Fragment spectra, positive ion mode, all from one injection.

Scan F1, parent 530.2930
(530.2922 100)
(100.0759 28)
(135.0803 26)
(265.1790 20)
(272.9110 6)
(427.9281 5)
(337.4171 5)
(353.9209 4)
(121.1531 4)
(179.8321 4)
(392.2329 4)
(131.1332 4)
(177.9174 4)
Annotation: Low-mass fragments fit 135.0803 C9H11O+, 100.0759 C5H10NO+. No confident formula. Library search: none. Observed at 418 s.

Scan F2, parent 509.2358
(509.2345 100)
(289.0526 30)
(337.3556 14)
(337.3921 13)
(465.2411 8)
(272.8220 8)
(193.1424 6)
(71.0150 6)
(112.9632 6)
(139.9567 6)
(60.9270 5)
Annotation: Tentative composition C24H38NaO10+. Observed at 312 s.

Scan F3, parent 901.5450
(623.2479 100) (C35H35N4O7+)
(563.2271 54) (C33H31N4O5+)
(901.5441 51) (C55H73N4O7+ (precursor))
(605.2385 27) (C35H33N4O6+)
(622.2379 20)
(545.2178 11) (C33H29N4O4+)
(339.2886 11) (C21H39O3+)
(591.2192 10)
(873.5502 4) (C54H73N4O6+ loss of CO)
(547.2289 4)
(573.2083 4)
(595.2510 3)
(745.5560 2)
Annotation: Tentative composition C55H73N4O7+. Observed at 497 s.
Structure candidates for C55H72N4O7 [M+H]+, most likely first: 50% C=CC1=C(C)C2=NC1=CC1=NC(=C(CC)C1=CO)C=c1[nH]c3c(c1C)C(=O)C(O)(C(=O)OC)C=3C1=NC(=C2)C(C)C1CCC(=O)OCC=C(C)CCCC(C)CCCC(C)CCCC(C)C; 50% something else

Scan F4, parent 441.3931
(441.3930 100) (C27H53O4+ (precursor))
(57.0706 36) (C4H9+)
(71.0861 31) (C5H11+)
(83.0859 25) (C6H11+)
(97.1014 25) (C7H13+)
(69.0704 22) (C5H9+)
(95.0858 22) (C7H11+)
(85.1016 22) (C6H13+)
(81.0704 18) (C6H9+)
(349.3457 16) (C24H45O+ loss of C3H8O3)
(109.1013 15) (C8H13+)
(423.3816 15) (C27H51O3+ loss of H2O)
(165.0908 14) (C10H13O2+)
(135.1167 13) (C10H15+)
(121.1012 12) (C9H13+)
(111.1169 11) (C8H15+)
(149.1322 10) (C11H17+)
(139.1115 10) (C9H15O+)
Annotation: Tentatively the lipid MG 24:1 (C27H52O4, [M+H]+). Observed at 471 s.

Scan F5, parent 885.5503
(607.2537 100) (C35H35N4O6+)
(547.2330 84) (C33H31N4O4+)
(606.2459 21) (C35H34N4O6+•)
(579.2587 12) (C34H35N4O5+)
(885.5492 8) (C55H73N4O6+ (precursor))
(857.5549 5) (C54H73N4O5+ loss of CO)
(519.2385 2)
Annotation: Tentatively Pheophytin-b, C=Cc1c(C)c2cc3nc(c4c5[nH]c(cc6nc(cc1[nH]2)C(C=O)=C6CC)c(C)c5C(=O)C4C(=O)OC)C(CCC(=O)OCC=C(C)CCCC(C)CCCC(C)CCCC(C)C)C3C or a related isomer (C55H72N4O6, [M+H]+). Observed at 465 s.
Structure candidates for C55H72N4O6 [M+H]+, most likely first: 67% Pheophytin-b, C=Cc1c(C)c2cc3nc(c4c5[nH]c(cc6nc(cc1[nH]2)C(C=O)=C6CC)c(C)c5C(=O)C4C(=O)OC)C(CCC(=O)OCC=C(C)CCCC(C)CCCC(C)CCCC(C)C)C3C; 33% something else

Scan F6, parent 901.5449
(623.2488 100) (C35H35N4O7+)
(563.2277 67) (C33H31N4O5+)
(605.2384 30) (C35H33N4O6+)
(622.2405 23) (C35H34N4O7+•)
(545.2173 16) (C33H29N4O4+)
(901.5459 14) (C55H73N4O7+ (precursor))
(591.2226 13) (C34H31N4O6+)
(547.2344 8) (C33H31N4O4+)
(573.2145 5) (C34H29N4O5+)
(595.2558 4)
(529.2235 4)
(745.5883 4)
(562.2208 3)
(517.2264 3)
(873.5390 3)
(535.2317 3)
(97.1018 2)
(83.0862 2)
Annotation: Tentative composition C55H73N4O7+. Observed at 468 s.
Structure candidates for C55H72N4O7 [M+H]+, most likely first: 50% C=CC1=C(C)C2=NC1=CC1=NC(=C(CC)C1=CO)C=c1[nH]c3c(c1C)C(=O)C(O)(C(=O)OC)C=3C1=NC(=C2)C(C)C1CCC(=O)OCC=C(C)CCCC(C)CCCC(C)CCCC(C)C; 50% something else

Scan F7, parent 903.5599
(625.2639 100) (C35H37N4O7+)
(565.2413 48)
(538.2562 44) (C29H36N3O7+)
(607.2527 43) (C35H35N4O6+)
(903.5601 42) (C55H75N4O7+ (precursor))
(537.2482 39) (C32H33N4O4+)
(624.2501 22)
(885.5497 18) (C55H73N4O6+ loss of H2O)
(581.2733 17) (C34H37N4O5+)
(503.2447 16)
(547.2293 16) (C30H33N3O7+•)
(606.2463 13) (C37H36NO7+)
(564.2338 11)
(521.2554 7)
(593.2254 6) (C35H33N2O7+)
(623.2473 6) (C35H35N4O7+)
(566.2489 6)
(776.7840 4)
Annotation: Tentatively C=Cc1c(C)c2cc3nc(c4c5nc(cc6[nH]c(cc1[nH]2)c(C)c6CC)C(C)=C5C(=O)OC4(O)C(=O)OC)C(CCC(=O)OCC=C(C)CCCC(C)CCCC(C)CCCC(C)C)C3C or a related isomer (C55H74N4O7, [M+H]+). Observed at 485 s.
Structure candidates for C55H74N4O7 [M+H]+, most likely first: 61% C=Cc1c(C)c2cc3nc(c4c5nc(cc6[nH]c(cc1[nH]2)c(C)c6CC)C(C)=C5C(=O)OC4(O)C(=O)OC)C(CCC(=O)OCC=C(C)CCCC(C)CCCC(C)CCCC(C)C)C3C; 39% something else

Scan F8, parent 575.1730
(467.1152 100) (C19H24NaO12+)
(575.1702 32) (C26H32NaO13+ (precursor))
(331.0993 18) (C12H20NaO9+)
(321.0571 7) (C13H14NaO8+)
(427.9520 3)
(462.8181 2)
(126.9661 2)
(120.9747 2)
(58.0898 2)
Annotation: Likely benzyl 2-neohesperidosyloxy-6-hydroxybenzoate, CC1OC(OC2C(Oc3cccc(O)c3C(=O)OCc3ccccc3)OC(CO)C(O)C2O)C(O)C(O)C1O or a close isomer (C26H32O13, [M+Na]+). Observed at 337 s.
Structure candidates for C26H32O13 [M+Na]+, most likely first: 11% benzyl 2-neohesperidosyloxy-6-hydroxybenzoate, CC1OC(OC2C(Oc3cccc(O)c3C(=O)OCc3ccccc3)OC(CO)C(O)C2O)C(O)C(O)C1O; 89% something else

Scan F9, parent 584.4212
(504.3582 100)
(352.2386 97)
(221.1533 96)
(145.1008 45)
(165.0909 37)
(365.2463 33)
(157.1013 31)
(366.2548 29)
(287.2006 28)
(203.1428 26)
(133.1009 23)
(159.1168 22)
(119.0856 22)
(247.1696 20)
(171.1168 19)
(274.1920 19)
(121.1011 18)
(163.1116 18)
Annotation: Low-mass fragments fit 171.1168 C13H15+, 163.1116 C11H15O+, 159.1168 C12H15+, 157.1013 C12H13+, 145.1008 C11H13+, 133.1009 C10H13+, 121.1011 C9H13+, 119.0856 C9H11+. Ranked ion formulas (unconfirmed): C38H54N3O2+ (score 0.20, explains 100%). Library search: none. Observed at 494 s.

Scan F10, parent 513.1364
(365.1196 100) (C16H22NaO8+)
(513.1362 83) (C24H26NaO11+ (precursor))
(342.6944 6)
(338.4031 6)
Annotation: Tentative composition C24H26NaO11+. Observed at 369 s.

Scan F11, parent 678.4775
(89.0600 100) (C4H9O2+)
(133.0857 89) (C6H13O3+)
(291.2314 51) (C19H31O2+)
(71.0861 29) (C5H11+)
(177.1119 28) (C8H17O4+)
(247.2053 28) (C17H27O+)
(87.0444 21) (C4H7O2+)
(85.1016 20) (C6H13+)
(184.0730 16) (C9H12O4+•)
(165.0905 14) (C10H13O2+)
(121.0648 11) (C8H9O+)
(57.0705 10) (C4H9+)
(661.4499 9) (C35H65O11+ loss of NH3)
(131.0706 8) (C6H11O3+)
(147.0808 7) (C10H11O+)
(678.4810 7) (C35H68NO11+ (precursor))
(209.1180 6) (C12H17O3+)
(273.2220 6) (C19H29O+)
Annotation: Tentatively CCCCCCCCCc1ccc(OCCOCCOCCOCCOCCOCCOCCOCCOCCOCCO)cc1 or a related isomer (C35H64O11, [M+NH4]+). Observed at 506 s.
Structure candidates for C35H64O11 [M+NH4]+, most likely first: 18% CCCCCCCCCc1ccc(OCCOCCOCCOCCOCCOCCOCCOCCOCCOCCO)cc1; 14% CCCCCCC(C)(C)c1ccc(OCCOCCOCCOCCOCCOCCOCCOCCOCCOCCO)cc1; 6% CC(C)CC(C)CC(C)c1ccc(OCCOCCOCCOCCOCCOCCOCCOCCOCCOCCO)cc1; 62% something else

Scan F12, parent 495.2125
(226.1306 100) (C11H18N2O3+•)
(84.0812 83) (C5H10N+)
(293.1853 49) (C16H25N2O3+)
(495.2111 39) (C27H31N2O7+ (precursor))
(128.0705 33) (C6H10NO2+)
(180.1252 23) (C10H16N2O+•)
(247.1801 20) (C15H23N2O+)
(449.2061 15) (C26H29N2O5+ loss of CH2O2)
(225.1232 13) (C11H17N2O3+)
(207.1125 10) (C11H15N2O2+)
(179.1179 8) (C10H15N2O+)
(82.0656 6) (C5H8N+)
(164.1069 5) (C10H14NO+)
(294.1914 3)
(152.1066 3)
(163.1225 3)
(162.1153 3)
(366.1297 3)
Annotation: Tentative composition C27H31N2O7+. Observed at 336 s.

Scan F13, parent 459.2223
(193.1584 100) (C13H21O+)
(135.1166 91) (C10H15+)
(211.1688 81) (C13H23O2+)
(175.1478 61) (C13H19+)
(109.1013 61) (C8H13+)
(119.0854 38) (C9H11+)
(133.1012 14) (C10H13+)
(95.0859 12) (C7H11+)
(121.1012 9) (C9H13+)
(137.0956 8) (C9H13O+)
(151.1481 7) (C11H19+)
(149.1321 6) (C11H17+)
(107.0857 6) (C8H11+)
(127.0389 5) (C6H7O3+)
(151.1118 5) (C10H15O+)
(85.0288 5) (C4H5O2+)
(123.0807 5) (C8H11O+)
(105.0182 4) (C3H5O4+)
Annotation: Tentatively CC1=CC(=O)CC(C)(C)C1CCC(C)OC1OC(COC(=O)CC(=O)O)C(O)C(O)C1O or a related isomer (C22H34O10, [M+H]+). Class: Fatty Acyls. Observed at 307 s.
Structure candidates for C22H34O10 [M+H]+, most likely first: 70% CC1=CC(=O)CC(C)(C)C1CCC(C)OC1OC(COC(=O)CC(=O)O)C(O)C(O)C1O; 30% something else

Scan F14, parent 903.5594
(625.2625 100)
(565.2418 49) (C33H33N4O5+)
(903.5605 49) (C55H75N4O7+ (precursor))
(538.2584 48) (C34H36NO5+)
(607.2536 36) (C35H35N4O6+)
(537.2499 34) (C32H33N4O4+)
(624.2507 33)
(547.2300 19) (C30H33N3O7+•)
(885.5568 18)
(581.2731 15) (C34H37N4O5+)
(503.2417 14) (C31H35O6+)
(606.2474 13) (C37H36NO7+)
(564.2335 9)
(623.2455 9)
(339.2891 9) (C21H39O3+)
(521.2511 8)
(745.6217 7)
(563.2280 5) (C33H31N4O5+)
Annotation: Tentative composition C55H75N4O7+. Observed at 506 s.

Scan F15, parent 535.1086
(287.0541 100) (C15H11O6+)
(337.3400 13)
(85.0287 12) (C4H5O2+)
(127.0387 10) (C6H7O3+)
(287.1241 9)
(337.3791 9)
(511.7026 6)
(131.0524 5)
(97.0287 5) (C5H5O2+)
(109.0287 5) (C6H5O2+)
(223.7840 5)
(240.2626 5)
(140.1266 5)
(96.9704 4)
(92.0054 4)
Annotation: Ion C24H23O14+, likely [M+H]+ of C24H22O14; structure open. A better scan would help confirm this. Observed at 301 s.

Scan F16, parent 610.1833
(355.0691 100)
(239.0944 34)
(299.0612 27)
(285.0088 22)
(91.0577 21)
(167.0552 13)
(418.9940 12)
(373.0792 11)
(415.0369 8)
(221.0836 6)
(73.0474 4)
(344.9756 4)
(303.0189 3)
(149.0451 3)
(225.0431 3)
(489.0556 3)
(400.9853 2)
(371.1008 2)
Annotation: Reads as siloxane background ion. Observed at 503 s.

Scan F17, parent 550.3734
(265.1792 100) (C16H25O3+)
(135.0802 22) (C9H11O+)
(309.2053 13) (C18H29O4+)
(173.0958 8) (C12H13O+)
(253.1429 4) (C14H21O4+)
(131.1065 4)
(175.1116 3)
(191.1068 2)
(235.1321 2)
(209.1172 2)
Annotation: Tentatively CCCCOCCOCC(O)COc1ccc(C(C)(C)c2ccc(OCC(O)COCCCC)cc2)cc1 (C31H48O7, [M+NH4]+). Observed at 500 s.
Structure candidates for C31H48O7 [M+NH4]+, most likely first: 65% CCCCOCCOCC(O)COc1ccc(C(C)(C)c2ccc(OCC(O)COCCCC)cc2)cc1; 3% CC(C)COCCOCC(O)COc1ccc(C(C)(C)c2ccc(OCC(O)COCC(C)C)cc2)cc1 (in silico); 32% something else

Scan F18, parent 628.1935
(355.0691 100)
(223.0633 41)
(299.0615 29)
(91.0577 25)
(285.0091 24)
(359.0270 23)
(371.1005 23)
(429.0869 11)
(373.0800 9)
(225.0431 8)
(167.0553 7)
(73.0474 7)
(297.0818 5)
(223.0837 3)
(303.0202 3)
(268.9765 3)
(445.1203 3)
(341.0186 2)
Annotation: Reads as siloxane background ion. Observed at 494 s.

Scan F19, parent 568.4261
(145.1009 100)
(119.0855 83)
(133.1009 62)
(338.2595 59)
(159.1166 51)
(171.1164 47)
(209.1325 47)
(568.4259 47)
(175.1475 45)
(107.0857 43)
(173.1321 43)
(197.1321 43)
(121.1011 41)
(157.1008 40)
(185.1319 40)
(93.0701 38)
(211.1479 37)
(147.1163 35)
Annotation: Low-mass fragments fit 173.1321 C13H17+, 171.1164 C13H15+, 159.1166 C12H15+, 157.1008 C12H13+, 147.1163 C11H15+, 145.1009 C11H13+, 133.1009 C10H13+, 121.1011 C9H13+, 119.0855 C9H11+, 107.0857 C8H11+, 93.0701 C7H9+. Ranked ion formulas (unconfirmed): C38H54N3O+ (score 0.28, explains 100%). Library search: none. Observed at 483 s.

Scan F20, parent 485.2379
(219.1737 100) (C15H23O+)
(237.1851 25) (C15H25O2+)
(163.1118 12) (C11H15O+)
(337.3990 8)
(93.0525 5)
(427.8447 5)
(297.3032 5)
(344.2160 4)
Annotation: Tentative composition C24H37O10+. Observed at 324 s.

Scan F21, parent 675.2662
(285.1228 100) (C16H17N2O3+)
(303.1332 68) (C16H19N2O4+)
(204.0653 11) (C11H10NO3+)
(243.1137 9) (C14H15N2O2+)
(337.4143 8)
(639.2366 8)
(337.3780 7)
(183.9986 4)
(585.5029 4)
(323.1030 4) (C18H15N2O4+)
(164.0691 4)
(59.0060 3)
(54.0371 3)
Annotation: Ion C35H39N4O10+, likely [M+H]+ of C35H38N4O10; structure open. Class: Tetrapyrroles and derivatives. A better scan would help confirm this. Observed at 321 s.

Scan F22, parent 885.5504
(607.2536 100) (C35H35N4O6+)
(547.2328 79) (C33H31N4O4+)
(606.2456 22) (C35H34N4O6+•)
(579.2584 11) (C34H35N4O5+)
(885.5494 11) (C55H73N4O6+ (precursor))
(857.5542 5) (C54H73N4O5+ loss of CO)
Annotation: Tentatively Pheophytin-b, C=Cc1c(C)c2cc3nc(c4c5[nH]c(cc6nc(cc1[nH]2)C(C=O)=C6CC)c(C)c5C(=O)C4C(=O)OC)C(CCC(=O)OCC=C(C)CCCC(C)CCCC(C)CCCC(C)C)C3C or a related isomer (C55H72N4O6, [M+H]+). Observed at 504 s.
Structure candidates for C55H72N4O6 [M+H]+, most likely first: 67% Pheophytin-b, C=Cc1c(C)c2cc3nc(c4c5[nH]c(cc6nc(cc1[nH]2)C(C=O)=C6CC)c(C)c5C(=O)C4C(=O)OC)C(CCC(=O)OCC=C(C)CCCC(C)CCCC(C)CCCC(C)C)C3C; 33% something else

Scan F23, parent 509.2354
(509.2345 100) (C24H38NaO10+ (precursor))
(289.0525 25) (C9H14NaO9+)
(465.2447 12) (C23H38NaO8+ loss of CO2)
(337.3876 6)
(245.0644 4)
(272.8781 4)
(272.9076 4)
(227.0514 4)
(153.0446 3)
Annotation: Tentative composition C24H38NaO10+. Observed at 369 s.

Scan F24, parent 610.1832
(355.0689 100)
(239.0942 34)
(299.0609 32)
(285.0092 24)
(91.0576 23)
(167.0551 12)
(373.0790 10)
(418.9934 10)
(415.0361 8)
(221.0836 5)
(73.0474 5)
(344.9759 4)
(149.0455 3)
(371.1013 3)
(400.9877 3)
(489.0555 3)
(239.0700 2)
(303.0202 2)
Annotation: Reads as siloxane background ion. Observed at 474 s.

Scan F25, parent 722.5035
(89.0600 100) (C4H9O2+)
(133.0858 82) (C6H13O3+)
(291.2311 37) (C19H31O2+)
(71.0861 31) (C5H11+)
(247.2052 25) (C17H27O+)
(177.1119 23) (C8H17O4+)
(87.0444 21) (C4H7O2+)
(85.1016 18) (C6H13+)
(57.0705 11) (C4H9+)
(131.0702 10) (C6H11O3+)
(165.0909 9) (C10H13O2+)
(121.0647 8) (C8H9O+)
(147.0803 8) (C10H11O+)
(175.0961 6) (C8H15O4+)
(335.2578 5) (C21H35O3+)
(722.5053 5) (C37H72NO12+ (precursor))
(191.1063 5) (C12H15O2+)
(273.2202 5) (C19H29O+)
Annotation: Tentatively CCCCCCCCCc1ccc(OCCOCCOCCOCCOCCOCCOCCOCCOCCOCCOCCO)cc1 or a related isomer (C37H68O12, [M+NH4]+). Observed at 505 s.
Structure candidates for C37H68O12 [M+NH4]+, most likely first: 37% CCCCCCCCCc1ccc(OCCOCCOCCOCCOCCOCCOCCOCCOCCOCCOCCO)cc1; 11% CCCCCCC(C)(C)c1ccc(OCCOCCOCCOCCOCCOCCOCCOCCOCCOCCOCCO)cc1; 6% CCC(C)CCC(CC)c1ccc(OCCOCCOCCOCCOCCOCCOCCOCCOCCOCCOCCO)cc1; 46% something else

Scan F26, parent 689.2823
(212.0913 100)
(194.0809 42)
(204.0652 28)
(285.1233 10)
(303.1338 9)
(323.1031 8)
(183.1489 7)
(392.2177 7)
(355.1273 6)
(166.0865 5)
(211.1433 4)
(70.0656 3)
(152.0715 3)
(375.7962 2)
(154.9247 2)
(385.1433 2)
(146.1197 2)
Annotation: Ranked ion formulas (unconfirmed): C39H42N2NaO8+ (score 0.15, explains 86%). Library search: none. Observed at 299 s.

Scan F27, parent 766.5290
(89.0600 100) (C4H9O2+)
(133.0857 75) (C6H13O3+)
(291.2309 33) (C19H31O2+)
(71.0861 26) (C5H11+)
(87.0444 24) (C4H7O2+)
(177.1116 23) (C8H17O4+)
(247.2050 23) (C17H27O+)
(195.0024 21)
(85.1015 13) (C6H13+)
(57.0705 9) (C4H9+)
(131.0699 9) (C6H11O3+)
(165.0906 9) (C10H13O2+)
(147.0802 7) (C10H11O+)
(121.0650 7) (C8H9O+)
(175.0962 6) (C8H15O4+)
(335.2577 6) (C21H35O3+)
(474.3789 5) (C26H52NO6+)
(191.1065 5) (C12H15O2+)
Annotation: Tentatively CCCCCCCCCc1ccc(OCCOCCOCCOCCOCCOCCOCCOCCOCCOCCOCCOCCO)cc1 or a related isomer (C39H72O13, [M+NH4]+). Observed at 504 s.
Structure candidates for C39H72O13 [M+NH4]+, most likely first: 33% CCCCCCCCCc1ccc(OCCOCCOCCOCCOCCOCCOCCOCCOCCOCCOCCOCCO)cc1; 4% CCCCCCC(C)(C)c1ccc(OCCOCCOCCOCCOCCOCCOCCOCCOCCOCCOCCOCCO)cc1; 63% something else

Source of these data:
Source: Ficus carica
MS platform: Orbitrap Fusion
Study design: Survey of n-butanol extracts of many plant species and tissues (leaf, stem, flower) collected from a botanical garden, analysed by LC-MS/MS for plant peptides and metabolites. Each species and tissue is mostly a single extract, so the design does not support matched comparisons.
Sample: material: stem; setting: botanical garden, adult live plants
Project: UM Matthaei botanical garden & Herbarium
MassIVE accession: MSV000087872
